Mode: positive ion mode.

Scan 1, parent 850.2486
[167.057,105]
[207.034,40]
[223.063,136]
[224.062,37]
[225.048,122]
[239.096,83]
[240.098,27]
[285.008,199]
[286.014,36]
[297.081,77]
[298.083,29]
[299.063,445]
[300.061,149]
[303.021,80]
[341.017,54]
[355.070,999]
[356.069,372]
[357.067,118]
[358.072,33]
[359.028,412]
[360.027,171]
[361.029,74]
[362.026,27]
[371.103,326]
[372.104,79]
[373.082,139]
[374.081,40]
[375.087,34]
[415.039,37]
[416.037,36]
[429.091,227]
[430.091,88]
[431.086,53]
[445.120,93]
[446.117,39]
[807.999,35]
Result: Likely siloxane background ion. Eluted at 9.3 min.

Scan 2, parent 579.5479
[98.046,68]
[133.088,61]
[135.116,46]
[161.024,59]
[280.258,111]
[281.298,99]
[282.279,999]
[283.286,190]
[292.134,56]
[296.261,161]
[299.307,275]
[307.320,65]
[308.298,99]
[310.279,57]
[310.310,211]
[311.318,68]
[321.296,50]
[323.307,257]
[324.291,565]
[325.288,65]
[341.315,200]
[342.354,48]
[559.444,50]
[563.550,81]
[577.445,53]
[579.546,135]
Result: Likely formula C36H70N2O3 ([M+H]+, ion C36H71N2O3+). Eluted at 8.8 min.
Ranked candidates for C36H70N2O3 [M+H]+: CCCCCCCCCCCCCCCC(=O)NCCN(C(C)=O)C(=O)CCCCCCCCCCCCCCC (in silico) 0.13; CCCCCCCCCCCCCCCC(=O)N(CCNC(C)=O)C(=O)CCCCCCCCCCCCCCC (in silico) 0.03; not listed 0.84
Annotated peaks: m/z 135.116 C10H15+; m/z 282.279 C18H36NO+; m/z 299.307 C18H39N2O+; m/z 310.310 C20H40NO+; m/z 323.307 C20H39N2O+; m/z 324.291 C20H38NO2+; m/z 341.315 C20H41N2O2+; m/z 579.546 C36H71N2O3+ (precursor)

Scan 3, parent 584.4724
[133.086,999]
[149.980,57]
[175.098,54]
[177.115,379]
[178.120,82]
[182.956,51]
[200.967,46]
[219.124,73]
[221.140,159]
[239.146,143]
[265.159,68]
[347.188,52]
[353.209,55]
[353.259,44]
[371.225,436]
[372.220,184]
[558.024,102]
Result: Ion formula probably C30H66NO9+. Eluted at 7.1 min.
Annotated peaks: m/z 133.086 C6H13O3+; m/z 177.115 C11H15NO+•; m/z 219.124 C10H19O5+; m/z 221.140 C13H19NO2+•

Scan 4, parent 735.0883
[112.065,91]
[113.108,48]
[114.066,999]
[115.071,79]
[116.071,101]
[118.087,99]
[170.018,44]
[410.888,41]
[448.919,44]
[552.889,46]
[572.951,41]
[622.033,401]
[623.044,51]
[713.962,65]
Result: Low-mass fragments fit 118.087 C5H12NO2+, 114.066 C4H8N3O+. Formula: undetermined. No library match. Eluted at 0.3 min.

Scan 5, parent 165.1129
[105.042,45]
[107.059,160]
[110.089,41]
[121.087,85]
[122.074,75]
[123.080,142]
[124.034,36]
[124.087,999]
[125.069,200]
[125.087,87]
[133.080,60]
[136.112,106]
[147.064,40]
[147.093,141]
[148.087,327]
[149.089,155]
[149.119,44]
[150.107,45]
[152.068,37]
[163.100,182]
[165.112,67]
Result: Composition C8H13N4+; not identified further. This scan alone may not settle the call. Eluted at 12.2 min.
Annotated peaks: m/z 123.080 C6H9N3+•; m/z 124.087 C6H10N3+; m/z 148.087 C8H10N3+; m/z 165.112 C8H13N4+ (precursor)

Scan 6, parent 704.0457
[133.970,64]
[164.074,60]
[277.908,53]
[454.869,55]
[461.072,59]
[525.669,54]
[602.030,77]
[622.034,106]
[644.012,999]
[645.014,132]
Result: Formula: undetermined. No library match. Eluted at 4.9 min.

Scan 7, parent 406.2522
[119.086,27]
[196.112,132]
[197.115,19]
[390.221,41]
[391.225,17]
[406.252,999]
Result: Likely diAMS, CC(C)(c1ccccc1)c1ccc(Nc2ccc(C(C)(C)c3ccccc3)cc2)cc1 (C30H31N, [M+H]+). Eluted at 7.7 min.
Ranked candidates for C30H31N [M+H]+: diAMS, CC(C)(c1ccccc1)c1ccc(Nc2ccc(C(C)(C)c3ccccc3)cc2)cc1 0.84; not listed 0.16
Annotated peaks: m/z 119.086 C9H11+; m/z 196.112 C14H14N+; m/z 390.221 C29H28N+; m/z 406.252 C30H32N+ (precursor)

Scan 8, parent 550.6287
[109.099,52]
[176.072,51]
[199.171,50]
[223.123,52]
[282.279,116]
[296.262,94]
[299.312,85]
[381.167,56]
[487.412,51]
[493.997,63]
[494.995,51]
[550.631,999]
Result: Ion formula probably C38H80N+. Eluted at 9.0 min.

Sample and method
Study organism: Chordata
Mass spectrometer: maXis
Run details: extract: methanol (100%); method: C18 reverse phase, ESI positive, maXis Impact HD; animal group: amphibian; material: feces (bile acid extract); health: no disease reported
Project: TEST Bile Acids
Keywords: Bile Acids
MassIVE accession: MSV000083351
